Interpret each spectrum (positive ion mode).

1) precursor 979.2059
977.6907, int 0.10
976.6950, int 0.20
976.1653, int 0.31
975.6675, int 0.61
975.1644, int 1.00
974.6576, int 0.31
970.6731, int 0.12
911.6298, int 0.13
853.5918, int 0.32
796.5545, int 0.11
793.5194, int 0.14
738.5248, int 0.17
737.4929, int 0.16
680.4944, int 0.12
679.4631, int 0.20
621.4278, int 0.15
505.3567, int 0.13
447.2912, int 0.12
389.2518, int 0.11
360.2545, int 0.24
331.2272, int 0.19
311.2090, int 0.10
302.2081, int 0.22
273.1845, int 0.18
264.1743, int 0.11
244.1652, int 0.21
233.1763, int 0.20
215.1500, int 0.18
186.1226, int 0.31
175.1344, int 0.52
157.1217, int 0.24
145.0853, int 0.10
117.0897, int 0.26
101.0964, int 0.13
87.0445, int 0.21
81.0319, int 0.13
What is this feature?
Fragments with one fitting formula: 101.0964 C6H13O+, 87.0445 C4H7O2+. Retention time: 10.0 min.

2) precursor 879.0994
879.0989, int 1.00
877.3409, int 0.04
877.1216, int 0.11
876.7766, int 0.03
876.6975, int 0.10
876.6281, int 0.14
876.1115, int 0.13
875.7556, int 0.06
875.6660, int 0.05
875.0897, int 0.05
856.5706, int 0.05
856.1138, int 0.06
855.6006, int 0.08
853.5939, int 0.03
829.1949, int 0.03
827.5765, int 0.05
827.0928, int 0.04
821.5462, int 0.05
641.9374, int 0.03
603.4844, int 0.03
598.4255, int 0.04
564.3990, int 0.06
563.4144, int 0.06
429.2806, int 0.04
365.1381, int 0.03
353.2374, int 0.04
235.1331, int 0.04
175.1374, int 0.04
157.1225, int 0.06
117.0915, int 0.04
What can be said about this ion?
Fragments with one fitting formula: 157.1225 C9H17O2+, 117.0915 C6H13O2+. Retention time: 10.0 min.

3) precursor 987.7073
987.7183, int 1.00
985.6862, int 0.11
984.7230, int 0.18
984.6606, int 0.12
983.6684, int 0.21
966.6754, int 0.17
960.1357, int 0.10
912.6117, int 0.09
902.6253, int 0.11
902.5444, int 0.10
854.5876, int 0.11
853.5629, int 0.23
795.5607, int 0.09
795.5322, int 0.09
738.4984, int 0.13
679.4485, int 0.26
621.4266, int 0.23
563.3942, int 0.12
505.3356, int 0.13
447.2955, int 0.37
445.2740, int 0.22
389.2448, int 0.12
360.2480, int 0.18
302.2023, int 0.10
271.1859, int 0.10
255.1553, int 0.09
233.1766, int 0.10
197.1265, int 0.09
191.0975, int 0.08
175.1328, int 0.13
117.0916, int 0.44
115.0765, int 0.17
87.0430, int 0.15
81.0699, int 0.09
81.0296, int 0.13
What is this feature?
Fragments with one fitting formula: 117.0916 C6H13O2+, 81.0699 C6H9+. Retention time: 9.9 min.

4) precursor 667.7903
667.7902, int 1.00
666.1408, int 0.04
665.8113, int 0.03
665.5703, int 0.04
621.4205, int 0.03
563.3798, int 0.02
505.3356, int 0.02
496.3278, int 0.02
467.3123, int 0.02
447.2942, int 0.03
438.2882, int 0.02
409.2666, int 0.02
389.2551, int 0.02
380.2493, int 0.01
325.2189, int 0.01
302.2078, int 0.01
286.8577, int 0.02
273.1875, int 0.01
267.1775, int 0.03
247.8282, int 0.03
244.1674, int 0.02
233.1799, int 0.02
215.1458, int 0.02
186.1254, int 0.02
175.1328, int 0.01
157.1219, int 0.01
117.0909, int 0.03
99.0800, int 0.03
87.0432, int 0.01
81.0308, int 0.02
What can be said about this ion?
Likely inorganic or metal-containing ion. A better scan would help confirm this. Estimated probability 0.78. Retention time: 10.0 min.

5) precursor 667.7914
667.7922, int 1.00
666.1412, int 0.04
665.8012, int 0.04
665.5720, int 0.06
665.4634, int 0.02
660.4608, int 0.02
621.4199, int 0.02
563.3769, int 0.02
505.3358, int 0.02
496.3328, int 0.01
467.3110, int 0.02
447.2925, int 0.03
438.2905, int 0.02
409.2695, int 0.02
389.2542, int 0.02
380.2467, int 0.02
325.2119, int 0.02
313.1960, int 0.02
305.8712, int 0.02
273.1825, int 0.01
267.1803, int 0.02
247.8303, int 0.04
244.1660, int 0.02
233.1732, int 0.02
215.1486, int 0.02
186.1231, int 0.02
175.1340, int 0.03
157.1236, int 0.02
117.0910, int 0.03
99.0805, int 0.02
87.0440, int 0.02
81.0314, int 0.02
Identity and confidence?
Likely inorganic or metal-containing ion. A better scan would help confirm this. Estimated probability 0.78. Retention time: 10.0 min.

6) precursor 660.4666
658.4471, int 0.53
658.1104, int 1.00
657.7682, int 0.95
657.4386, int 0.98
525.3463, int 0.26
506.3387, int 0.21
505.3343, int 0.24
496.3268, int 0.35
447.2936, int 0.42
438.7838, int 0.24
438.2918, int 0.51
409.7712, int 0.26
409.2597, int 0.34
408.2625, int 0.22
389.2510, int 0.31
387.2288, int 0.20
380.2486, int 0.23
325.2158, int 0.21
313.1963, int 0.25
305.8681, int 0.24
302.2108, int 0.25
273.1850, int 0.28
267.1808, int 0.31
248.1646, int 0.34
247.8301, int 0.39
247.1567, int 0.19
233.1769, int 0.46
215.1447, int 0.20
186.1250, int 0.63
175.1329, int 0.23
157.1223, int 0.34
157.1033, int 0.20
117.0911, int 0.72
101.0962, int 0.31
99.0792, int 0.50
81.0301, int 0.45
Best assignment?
Fragments with one fitting formula: 117.0911 C6H13O2+, 101.0962 C6H13O+. Retention time: 9.9 min.

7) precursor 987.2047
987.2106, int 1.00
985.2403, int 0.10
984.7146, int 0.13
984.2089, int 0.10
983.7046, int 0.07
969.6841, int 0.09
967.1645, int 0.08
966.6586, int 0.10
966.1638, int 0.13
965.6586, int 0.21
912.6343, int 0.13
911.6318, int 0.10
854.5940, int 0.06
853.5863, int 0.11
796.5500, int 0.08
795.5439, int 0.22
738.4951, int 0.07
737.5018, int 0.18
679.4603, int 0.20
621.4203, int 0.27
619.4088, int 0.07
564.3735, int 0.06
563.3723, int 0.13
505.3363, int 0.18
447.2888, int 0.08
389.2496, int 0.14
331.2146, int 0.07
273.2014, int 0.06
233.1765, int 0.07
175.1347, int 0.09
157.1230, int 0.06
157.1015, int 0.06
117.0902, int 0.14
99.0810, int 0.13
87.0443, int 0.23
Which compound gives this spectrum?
Fragments with one fitting formula: 157.1230 C9H17O2+, 157.1015 C12H13+, 99.0810 C6H11O+, 87.0443 C4H7O2+. Retention time: 10.0 min.

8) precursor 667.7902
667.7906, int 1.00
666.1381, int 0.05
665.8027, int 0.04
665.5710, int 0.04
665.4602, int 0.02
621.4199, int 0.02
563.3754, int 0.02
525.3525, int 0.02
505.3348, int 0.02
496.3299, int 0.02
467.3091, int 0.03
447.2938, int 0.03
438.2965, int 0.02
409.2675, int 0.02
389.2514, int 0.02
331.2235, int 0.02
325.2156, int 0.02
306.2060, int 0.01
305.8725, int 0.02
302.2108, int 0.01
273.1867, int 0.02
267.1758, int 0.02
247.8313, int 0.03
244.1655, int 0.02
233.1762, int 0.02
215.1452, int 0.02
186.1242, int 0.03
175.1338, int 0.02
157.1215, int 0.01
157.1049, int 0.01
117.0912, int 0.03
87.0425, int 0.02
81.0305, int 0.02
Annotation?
Likely inorganic or metal-containing ion. A better scan would help confirm this. Estimated probability 0.78. Retention time: 10.0 min.

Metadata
Source: Homo sapiens
MS platform: maXis
Material: feces
Data set: Danone fermentation study
